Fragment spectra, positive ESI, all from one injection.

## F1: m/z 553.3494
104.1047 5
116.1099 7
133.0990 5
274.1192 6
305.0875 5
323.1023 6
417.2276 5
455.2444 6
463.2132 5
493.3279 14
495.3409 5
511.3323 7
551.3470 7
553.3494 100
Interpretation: Tentative composition C32H50NaO6+. It comes off at 404 s.

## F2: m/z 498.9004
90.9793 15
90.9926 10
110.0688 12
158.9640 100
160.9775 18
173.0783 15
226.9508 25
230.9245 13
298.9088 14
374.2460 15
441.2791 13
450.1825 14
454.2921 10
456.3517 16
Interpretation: Likely inorganic or metal-containing ion. This scan alone may not settle the call. It comes off at 531 s.

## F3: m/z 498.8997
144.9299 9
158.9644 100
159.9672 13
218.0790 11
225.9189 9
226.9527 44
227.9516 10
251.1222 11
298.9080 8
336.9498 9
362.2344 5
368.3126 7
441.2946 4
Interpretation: Likely inorganic or metal-containing ion. It comes off at 534 s.

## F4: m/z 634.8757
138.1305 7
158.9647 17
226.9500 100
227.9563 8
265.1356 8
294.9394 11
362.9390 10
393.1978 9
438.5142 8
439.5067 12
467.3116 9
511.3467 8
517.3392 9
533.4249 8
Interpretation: Likely inorganic or metal-containing ion. This scan alone may not settle the call. It comes off at 551 s.

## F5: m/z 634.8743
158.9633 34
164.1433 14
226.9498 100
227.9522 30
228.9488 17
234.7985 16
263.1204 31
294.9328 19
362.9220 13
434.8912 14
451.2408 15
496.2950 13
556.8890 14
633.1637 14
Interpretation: Likely inorganic or metal-containing ion. This scan alone may not settle the call. It comes off at 552 s.

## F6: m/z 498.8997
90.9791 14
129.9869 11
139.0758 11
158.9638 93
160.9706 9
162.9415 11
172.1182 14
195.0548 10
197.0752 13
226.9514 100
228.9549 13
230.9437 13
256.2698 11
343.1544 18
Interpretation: Likely inorganic or metal-containing ion. It comes off at 567 s.

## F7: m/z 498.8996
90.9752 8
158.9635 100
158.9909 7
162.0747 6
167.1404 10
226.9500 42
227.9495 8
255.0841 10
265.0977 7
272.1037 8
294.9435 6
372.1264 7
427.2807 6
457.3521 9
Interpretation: Likely inorganic or metal-containing ion. It comes off at 570 s.

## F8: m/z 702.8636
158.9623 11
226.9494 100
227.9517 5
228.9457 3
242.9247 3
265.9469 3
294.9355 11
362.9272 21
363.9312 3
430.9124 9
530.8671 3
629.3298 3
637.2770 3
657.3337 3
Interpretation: Probably not a sample metabolite as such: salt cluster ion, C7H14O21P2Na9+. This scan alone may not settle the call. It comes off at 581 s.

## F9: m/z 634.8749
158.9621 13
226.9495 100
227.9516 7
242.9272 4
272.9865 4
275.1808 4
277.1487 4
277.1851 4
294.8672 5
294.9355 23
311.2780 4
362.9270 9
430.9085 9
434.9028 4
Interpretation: Likely inorganic or metal-containing ion. It comes off at 583 s.

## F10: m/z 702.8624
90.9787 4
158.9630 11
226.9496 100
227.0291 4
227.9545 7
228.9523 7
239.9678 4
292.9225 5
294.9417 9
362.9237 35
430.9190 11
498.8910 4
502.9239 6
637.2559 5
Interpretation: Probably not a sample metabolite as such: salt cluster ion, C7H14O21P2Na9+. This scan alone may not settle the call. It comes off at 583 s.

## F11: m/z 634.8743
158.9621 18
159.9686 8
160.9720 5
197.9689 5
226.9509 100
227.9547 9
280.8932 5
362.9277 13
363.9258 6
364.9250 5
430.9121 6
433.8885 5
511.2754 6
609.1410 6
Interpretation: Likely inorganic or metal-containing ion. This scan alone may not settle the call. It comes off at 584 s.

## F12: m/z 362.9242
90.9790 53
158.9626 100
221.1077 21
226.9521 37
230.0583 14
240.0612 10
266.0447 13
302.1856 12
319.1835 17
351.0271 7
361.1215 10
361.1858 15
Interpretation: Probably not a sample metabolite as such: salt cluster ion, C5H5O10Na6+. It comes off at 588 s.

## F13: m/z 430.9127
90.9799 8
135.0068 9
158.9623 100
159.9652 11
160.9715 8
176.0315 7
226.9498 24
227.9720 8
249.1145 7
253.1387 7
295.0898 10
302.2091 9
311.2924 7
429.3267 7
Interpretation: Likely inorganic or metal-containing ion. It comes off at 592 s.

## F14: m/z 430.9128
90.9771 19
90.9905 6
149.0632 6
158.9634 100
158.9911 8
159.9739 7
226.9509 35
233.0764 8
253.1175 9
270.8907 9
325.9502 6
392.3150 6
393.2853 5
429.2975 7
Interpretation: Likely inorganic or metal-containing ion. This scan alone may not settle the call. It comes off at 594 s.

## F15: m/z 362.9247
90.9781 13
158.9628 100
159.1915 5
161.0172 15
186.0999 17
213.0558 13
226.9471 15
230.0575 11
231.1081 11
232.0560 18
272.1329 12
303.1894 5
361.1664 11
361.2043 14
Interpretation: Likely inorganic or metal-containing ion. This scan alone may not settle the call. It comes off at 619 s.

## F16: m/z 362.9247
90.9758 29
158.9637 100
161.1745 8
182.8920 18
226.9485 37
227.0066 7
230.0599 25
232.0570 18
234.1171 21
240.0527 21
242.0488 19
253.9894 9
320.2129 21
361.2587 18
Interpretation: Likely inorganic or metal-containing ion. It comes off at 621 s.

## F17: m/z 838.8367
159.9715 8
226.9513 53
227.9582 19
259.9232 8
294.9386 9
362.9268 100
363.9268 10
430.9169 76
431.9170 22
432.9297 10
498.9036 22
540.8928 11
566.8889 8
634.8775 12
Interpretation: Probably not a sample metabolite as such: salt cluster ion, C12H12O24Na13+. This scan alone may not settle the call. It comes off at 621 s.

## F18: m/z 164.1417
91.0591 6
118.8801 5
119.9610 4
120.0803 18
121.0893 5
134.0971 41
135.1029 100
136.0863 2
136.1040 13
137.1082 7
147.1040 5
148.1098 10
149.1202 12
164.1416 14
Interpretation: Ion C11H18N+, likely [M+H]+ of C11H17N; structure open. It comes off at 628 s.
Annotated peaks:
120.0803: C8H10N+
134.0971: C9H12N+
148.1098: C10H14N+
164.1416: C11H18N+ precursor

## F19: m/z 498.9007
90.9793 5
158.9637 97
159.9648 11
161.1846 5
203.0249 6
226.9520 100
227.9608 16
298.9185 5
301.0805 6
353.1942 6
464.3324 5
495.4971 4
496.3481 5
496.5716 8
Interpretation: Likely inorganic or metal-containing ion. It comes off at 636 s.

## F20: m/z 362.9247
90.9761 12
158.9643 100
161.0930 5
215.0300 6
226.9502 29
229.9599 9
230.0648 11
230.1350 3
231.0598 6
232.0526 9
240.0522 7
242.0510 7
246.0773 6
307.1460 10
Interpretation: Likely inorganic or metal-containing ion. It comes off at 653 s.

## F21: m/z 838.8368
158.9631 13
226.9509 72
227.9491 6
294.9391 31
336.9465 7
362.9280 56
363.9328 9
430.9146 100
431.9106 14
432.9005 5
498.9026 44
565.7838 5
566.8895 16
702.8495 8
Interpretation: Probably not a sample metabolite as such: salt cluster ion, C12H12O24Na13+. It comes off at 657 s.

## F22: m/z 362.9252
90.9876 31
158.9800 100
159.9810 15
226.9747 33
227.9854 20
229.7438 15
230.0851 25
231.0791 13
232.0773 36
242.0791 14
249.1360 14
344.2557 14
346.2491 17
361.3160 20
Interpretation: Likely inorganic or metal-containing ion. This scan alone may not settle the call. It comes off at 684 s.

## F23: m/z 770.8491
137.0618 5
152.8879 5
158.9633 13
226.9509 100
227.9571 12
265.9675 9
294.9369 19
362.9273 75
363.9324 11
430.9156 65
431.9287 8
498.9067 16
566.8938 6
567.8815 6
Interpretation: Probably not a sample metabolite as such: salt cluster ion, C11H7O18F6Na10+. It comes off at 687 s.

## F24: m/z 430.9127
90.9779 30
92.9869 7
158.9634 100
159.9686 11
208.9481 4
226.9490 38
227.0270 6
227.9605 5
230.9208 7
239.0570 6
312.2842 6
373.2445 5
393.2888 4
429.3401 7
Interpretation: Likely inorganic or metal-containing ion. It comes off at 693 s.

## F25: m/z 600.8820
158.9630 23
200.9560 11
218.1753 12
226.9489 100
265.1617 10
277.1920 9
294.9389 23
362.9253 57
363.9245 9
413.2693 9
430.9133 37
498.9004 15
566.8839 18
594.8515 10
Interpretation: Likely inorganic or metal-containing ion. This scan alone may not settle the call. It comes off at 714 s.

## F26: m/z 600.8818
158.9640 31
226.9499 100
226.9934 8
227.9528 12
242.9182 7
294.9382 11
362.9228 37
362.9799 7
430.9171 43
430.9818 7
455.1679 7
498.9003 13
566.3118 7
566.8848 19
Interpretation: Likely inorganic or metal-containing ion. It comes off at 716 s.

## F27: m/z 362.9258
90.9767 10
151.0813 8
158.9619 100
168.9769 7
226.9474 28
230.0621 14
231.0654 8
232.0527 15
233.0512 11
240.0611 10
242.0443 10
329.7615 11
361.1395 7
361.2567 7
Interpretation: Likely inorganic or metal-containing ion. It comes off at 717 s.

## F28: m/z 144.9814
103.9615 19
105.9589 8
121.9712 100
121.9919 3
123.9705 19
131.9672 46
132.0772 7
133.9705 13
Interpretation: Likely inorganic or metal-containing ion. This scan alone may not settle the call. It comes off at 738 s.

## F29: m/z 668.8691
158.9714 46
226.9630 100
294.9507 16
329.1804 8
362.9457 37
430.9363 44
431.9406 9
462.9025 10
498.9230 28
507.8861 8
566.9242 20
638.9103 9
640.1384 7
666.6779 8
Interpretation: Likely inorganic or metal-containing ion. This scan alone may not settle the call. It comes off at 743 s.

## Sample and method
Organism listed for the study: Scleractinia
Mass spectrometer: maXis
Preparation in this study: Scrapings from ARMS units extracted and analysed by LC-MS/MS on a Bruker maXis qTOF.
This injection: material: ARMS unit scrapings; setting: coral reef with pH gradient, Papua New Guinea; method: maXis qTOF LC-MS
Data set: Papua New Guinea pH gradient ARMS
